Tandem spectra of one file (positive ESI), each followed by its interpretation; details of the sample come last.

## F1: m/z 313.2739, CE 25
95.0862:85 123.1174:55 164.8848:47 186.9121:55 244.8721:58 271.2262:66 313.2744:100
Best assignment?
Best ion formula, uncertain: C19H37O3+. A better scan would help confirm this. The spectrum may be mixed. RT 224 s.

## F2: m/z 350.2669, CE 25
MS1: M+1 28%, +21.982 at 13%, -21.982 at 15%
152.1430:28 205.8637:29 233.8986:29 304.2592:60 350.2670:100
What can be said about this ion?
Best ion formula, uncertain: C19H37NNaO3+. This ion alone may not settle the call. RT 224 s.

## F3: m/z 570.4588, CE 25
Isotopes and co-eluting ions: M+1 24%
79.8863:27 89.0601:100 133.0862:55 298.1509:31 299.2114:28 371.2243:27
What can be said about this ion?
Ion formula C29H64NO9+; adduct and structure open. A better scan would help confirm this. RT 225 s.
Peak assignments: 298.1509: C11H24NO8+; 133.0862: C6H13O3+; 89.0601: C4H9O2+

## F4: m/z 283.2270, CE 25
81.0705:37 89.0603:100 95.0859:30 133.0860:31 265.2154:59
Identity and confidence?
C17H31O3+; most likely C17H30O3 as [M+H]+. No structure assigned. The spectrum may be mixed. RT 225 s.
Peak assignments: 95.0859: C7H11+ (C10H20O3 lost); 81.0705: C6H9+

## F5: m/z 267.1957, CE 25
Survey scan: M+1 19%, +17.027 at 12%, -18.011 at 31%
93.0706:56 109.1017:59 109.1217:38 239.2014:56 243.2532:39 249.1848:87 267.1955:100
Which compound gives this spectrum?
Ion formula C16H27O3+; adduct and structure open. RT 227 s.
Candidates, with the chance of each: 9% Asperic acid, CC(=CC(C)CC(C)C(=O)O)C1CCC(C)(C(C)O)O1 as [M+H-H2O]+; 4% 3,3-diethyl-4-oct-1-enyloxolane-2,5-dione, CCCCCCC=CC1C(=O)OC(=O)C1(CC)CC as [M+H]+; 87% not listed
Peak assignments: 267.1955: precursor; 239.2014: C15H27O2+ (CO lost); 109.1017: C8H13+ (C8H14O3 lost); 93.0706: C7H9+ (C9H18O3 lost)

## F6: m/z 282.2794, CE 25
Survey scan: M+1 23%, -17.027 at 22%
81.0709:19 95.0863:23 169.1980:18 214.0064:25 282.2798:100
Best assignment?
Ion formula C18H36NO+; adduct and structure open. RT 227 s.

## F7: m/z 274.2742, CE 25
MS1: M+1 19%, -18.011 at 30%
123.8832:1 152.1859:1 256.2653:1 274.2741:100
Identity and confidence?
Best ion formula, uncertain: C16H36NO2+. RT 230 s.

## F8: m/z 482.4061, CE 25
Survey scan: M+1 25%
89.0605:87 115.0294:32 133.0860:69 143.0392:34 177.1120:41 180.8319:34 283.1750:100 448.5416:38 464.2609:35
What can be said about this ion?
Ion formula C25H56NO7+; adduct and structure open. A better scan would help confirm this. RT 230 s.

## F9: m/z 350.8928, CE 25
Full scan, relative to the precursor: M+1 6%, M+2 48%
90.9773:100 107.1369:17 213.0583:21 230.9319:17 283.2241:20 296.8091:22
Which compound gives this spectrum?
Likely inorganic or metal-containing ion. A better scan would help confirm this. RT 230 s.

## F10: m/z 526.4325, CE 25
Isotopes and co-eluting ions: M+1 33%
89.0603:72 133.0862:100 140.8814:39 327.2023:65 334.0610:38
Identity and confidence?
C27H60NO8+; most likely C27H56O8 as [M+NH4]+. No structure assigned. A better scan would help confirm this. RT 230 s.
Candidates for C27H56O8 [M+NH4]+, with the chance of each: 17% CCCCCCCCCCCCCOCCOCCOCCOCCOCCOCCOCCO; 9% CCCCCCCCCCCC(C)OCCOCCOCCOCCOCCOCCOCCO (in silico); 74% not listed
Peak assignments: 327.2023: C14H31O8+ (C13H29N lost)

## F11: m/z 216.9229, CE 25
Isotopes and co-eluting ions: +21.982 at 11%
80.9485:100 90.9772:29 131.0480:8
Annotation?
Reads as salt cluster ion (C2O2ClF3Na3+). A better scan would help confirm this. RT 231 s.

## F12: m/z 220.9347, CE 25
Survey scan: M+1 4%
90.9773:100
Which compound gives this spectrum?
Likely inorganic or metal-containing ion. RT 231 s.

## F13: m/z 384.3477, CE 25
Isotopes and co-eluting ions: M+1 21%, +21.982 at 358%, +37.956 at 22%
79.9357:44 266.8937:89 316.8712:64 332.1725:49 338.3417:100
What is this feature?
Ion formula C23H46NO3+; adduct and structure open. RT 232 s.

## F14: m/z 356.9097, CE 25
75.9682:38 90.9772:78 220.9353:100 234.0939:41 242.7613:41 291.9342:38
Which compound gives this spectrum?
Likely inorganic or metal-containing ion. RT 232 s.

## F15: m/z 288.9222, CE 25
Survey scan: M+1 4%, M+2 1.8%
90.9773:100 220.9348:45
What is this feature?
Likely inorganic or metal-containing ion. RT 233 s.

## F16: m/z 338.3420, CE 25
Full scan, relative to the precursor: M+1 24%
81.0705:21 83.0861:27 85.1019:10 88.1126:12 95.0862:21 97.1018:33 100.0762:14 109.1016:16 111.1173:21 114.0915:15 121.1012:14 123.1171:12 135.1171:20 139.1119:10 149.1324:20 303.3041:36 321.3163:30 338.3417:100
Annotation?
Ion formula C22H44NO+; adduct and structure open. RT 233 s.
Peak assignments: 338.3417: precursor; 321.3163: C22H41O+ (NH3 lost); 149.1324: C11H17+ (C11H27NO lost); 139.1119: C9H15O+ (C13H29N lost); 135.1171: C10H15+; 123.1171: C9H15+; 121.1012: C9H13+; 114.0915: C6H12NO+; 111.1173: C8H15+; 109.1016: C8H13+; 100.0762: C5H10NO+; 97.1018: C7H13+; 95.0862: C7H11+; 88.1126: C5H14N+; 85.1019: C6H13+; 83.0861: C6H11+; 81.0705: C6H9+

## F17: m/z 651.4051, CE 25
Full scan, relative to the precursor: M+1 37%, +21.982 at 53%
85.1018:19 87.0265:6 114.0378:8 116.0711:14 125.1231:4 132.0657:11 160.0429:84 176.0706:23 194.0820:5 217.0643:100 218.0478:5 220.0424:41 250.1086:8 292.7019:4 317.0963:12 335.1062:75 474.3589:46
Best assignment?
By mass alone: 132.0657 C5H10NO3+, 116.0711 C5H10NO2+, 85.1018 C6H13+. RT 233 s.

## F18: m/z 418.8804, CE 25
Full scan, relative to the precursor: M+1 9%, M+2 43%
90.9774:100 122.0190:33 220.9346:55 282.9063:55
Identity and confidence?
Likely inorganic or metal-containing ion. RT 234 s.

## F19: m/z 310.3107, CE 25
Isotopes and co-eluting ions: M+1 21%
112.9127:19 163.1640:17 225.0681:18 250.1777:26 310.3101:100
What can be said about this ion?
Best ion formula, uncertain: C20H40NO+. RT 235 s.

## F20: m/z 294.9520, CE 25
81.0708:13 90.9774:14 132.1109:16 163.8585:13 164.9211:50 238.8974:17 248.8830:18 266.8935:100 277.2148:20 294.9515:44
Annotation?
Likely inorganic or metal-containing ion. The spectrum may be mixed. RT 236 s.

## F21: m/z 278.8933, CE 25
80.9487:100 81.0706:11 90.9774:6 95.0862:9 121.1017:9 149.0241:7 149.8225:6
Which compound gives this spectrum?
Likely inorganic or metal-containing ion. A better scan would help confirm this. The spectrum may be mixed. RT 236 s.

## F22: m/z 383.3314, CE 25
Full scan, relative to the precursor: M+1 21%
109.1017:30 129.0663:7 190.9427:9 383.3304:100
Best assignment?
Best ion formula, uncertain: C27H43O+. RT 237 s.
Candidates for C27H46O3 [M+H-2H2O]+, with the chance of each: 30% 20,22-dihydroxycholesterol, CC(C)CCC(O)C(C)(O)C1CCC2C3CC=C4CC(O)CCC4(C)C3CCC21C; 70% not listed
Peak assignments: 383.3304: precursor; 109.1017: C8H13+

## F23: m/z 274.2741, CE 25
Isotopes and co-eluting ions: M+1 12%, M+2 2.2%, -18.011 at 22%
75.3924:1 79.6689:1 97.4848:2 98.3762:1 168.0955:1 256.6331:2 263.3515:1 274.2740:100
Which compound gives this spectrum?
Ion formula C16H36NO2+; adduct and structure open. A better scan would help confirm this. RT 238 s.

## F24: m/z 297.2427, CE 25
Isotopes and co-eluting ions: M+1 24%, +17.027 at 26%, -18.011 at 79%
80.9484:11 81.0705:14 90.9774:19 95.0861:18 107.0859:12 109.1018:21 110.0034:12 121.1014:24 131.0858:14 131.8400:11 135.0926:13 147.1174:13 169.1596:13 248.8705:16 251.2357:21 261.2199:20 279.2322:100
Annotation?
Ion formula C18H33O3+; adduct and structure open. RT 238 s.

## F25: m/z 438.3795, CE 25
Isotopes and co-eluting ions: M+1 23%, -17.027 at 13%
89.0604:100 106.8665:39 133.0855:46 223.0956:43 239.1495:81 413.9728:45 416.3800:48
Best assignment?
Ion formula C23H52NO6+; adduct and structure open. A better scan would help confirm this. RT 238 s.

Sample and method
Sample origin: Homo sapiens
Mass spectrometer: Thermo Q Exactive Orbitrap
Medium: DMEM with 10% fetal bovine serum
Genotype: STBD1 knockdown (shSTBD1)
Method: positive ion mode
Material: renal cancer cells
Strain: RCC4
Extract: methanol-chloroform lipid extraction
Dataset: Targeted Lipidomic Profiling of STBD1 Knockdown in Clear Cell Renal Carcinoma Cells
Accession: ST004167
